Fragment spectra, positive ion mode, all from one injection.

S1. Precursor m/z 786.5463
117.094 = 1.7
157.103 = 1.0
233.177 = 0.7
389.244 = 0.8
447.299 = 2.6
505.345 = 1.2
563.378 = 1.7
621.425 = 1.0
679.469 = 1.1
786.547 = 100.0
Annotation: A weak lead: PC O-36:6, C44H78NO7P, [M+Na]+. This ion alone may not settle the call. Eluted at 9.5 min.

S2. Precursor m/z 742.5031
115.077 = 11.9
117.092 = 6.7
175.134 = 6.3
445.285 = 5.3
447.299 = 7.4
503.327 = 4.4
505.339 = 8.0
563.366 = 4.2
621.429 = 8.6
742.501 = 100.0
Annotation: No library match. Tentative formulas, best first: C40H73NO9P+ 0.30. Eluted at 9.5 min.

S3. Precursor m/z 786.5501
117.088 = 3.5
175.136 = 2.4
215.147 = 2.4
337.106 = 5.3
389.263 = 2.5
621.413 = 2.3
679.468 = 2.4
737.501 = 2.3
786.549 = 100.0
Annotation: Best ion formula, uncertain: C44H78NNaO7P+. This ion alone may not settle the call. Eluted at 9.5 min.

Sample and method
Source: Homo sapiens
Acquired on: maXis
Preparation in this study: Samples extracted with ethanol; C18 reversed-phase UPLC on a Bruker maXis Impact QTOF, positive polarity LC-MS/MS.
Material: skin swab
Clinical group: healthy late preterm infant
Method: C18 RP-UPLC maXis Impact positive mode
